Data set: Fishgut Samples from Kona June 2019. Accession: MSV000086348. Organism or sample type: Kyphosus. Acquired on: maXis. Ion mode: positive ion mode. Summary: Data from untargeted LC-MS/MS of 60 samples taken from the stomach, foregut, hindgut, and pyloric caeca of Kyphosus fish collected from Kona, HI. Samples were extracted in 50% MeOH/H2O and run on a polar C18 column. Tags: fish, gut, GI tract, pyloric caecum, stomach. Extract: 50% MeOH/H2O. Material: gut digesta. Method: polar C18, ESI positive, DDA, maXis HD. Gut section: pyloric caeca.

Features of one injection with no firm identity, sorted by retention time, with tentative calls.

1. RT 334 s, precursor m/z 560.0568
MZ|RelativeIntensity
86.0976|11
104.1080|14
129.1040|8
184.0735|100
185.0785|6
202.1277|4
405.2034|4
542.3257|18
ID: Low-mass fragments fit 104.1080 C5H14NO+, 86.0976 C5H12N+. Formula: undetermined. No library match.

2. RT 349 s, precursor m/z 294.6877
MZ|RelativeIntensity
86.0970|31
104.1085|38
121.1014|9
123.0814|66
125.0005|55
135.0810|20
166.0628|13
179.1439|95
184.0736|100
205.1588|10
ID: Low-mass fragments fit 86.0970 C5H12N+. Formula: undetermined. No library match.

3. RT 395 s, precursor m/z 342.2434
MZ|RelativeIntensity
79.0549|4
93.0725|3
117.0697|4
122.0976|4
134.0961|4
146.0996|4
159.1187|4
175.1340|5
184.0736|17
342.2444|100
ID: Low-mass fragments fit 159.1187 C12H15+, 122.0976 C8H12N+, 79.0549 C6H7+. Formula: undetermined. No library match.

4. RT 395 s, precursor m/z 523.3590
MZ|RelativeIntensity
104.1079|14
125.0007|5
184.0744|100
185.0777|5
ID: Ion formula C26H53NO7P+; adduct and structure open. Class: Glycerophospholipids. What was isolated is the M+1 isotope of that ion. (p = 0.98)

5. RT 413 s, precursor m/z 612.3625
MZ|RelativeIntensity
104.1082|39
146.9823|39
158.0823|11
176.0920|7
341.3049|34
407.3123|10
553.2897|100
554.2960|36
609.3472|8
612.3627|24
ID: Ion formula C30H56NNaO8P+; adduct and structure open.

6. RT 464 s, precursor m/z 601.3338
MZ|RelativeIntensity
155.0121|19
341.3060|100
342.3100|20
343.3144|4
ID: Likely the lipid LPI 18:0 (C27H53O12P, [M+H]+). (p = 0.78).
Annotated peaks: m/z 341.3060 C21H41O3+ | m/z 155.0121 C3H8O5P+

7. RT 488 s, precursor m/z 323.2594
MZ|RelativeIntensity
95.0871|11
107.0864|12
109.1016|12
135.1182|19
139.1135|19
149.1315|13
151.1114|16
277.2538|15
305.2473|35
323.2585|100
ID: Ion C20H35O3+, likely [M+H]+ of C20H34O3; structure open. (p = 0.97).
Annotated peaks: m/z 323.2585 C20H35O3+ precursor | m/z 277.2538 C19H33O+ (loss of CH2O2) | m/z 139.1135 C9H15O+ | m/z 135.1182 C10H15+ | m/z 109.1016 C8H13+ | m/z 107.0864 C8H11+ | m/z 95.0871 C7H11+
Candidates for C20H34O3 [M+H]+, with the chance of each: CCCc1oc(CCCCCCCCCCC(=O)O)c(C)c1C, p=0.47 | CC1=C(CCC(C)CCCC(C)CC(=O)O)C(C)(C)CCC1=O, p=0.04 | other, p=0.49

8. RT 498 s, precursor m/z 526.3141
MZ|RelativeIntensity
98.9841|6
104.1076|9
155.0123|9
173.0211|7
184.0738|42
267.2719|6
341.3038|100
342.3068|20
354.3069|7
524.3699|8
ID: Ion formula C24H49NO9P+; adduct and structure open.
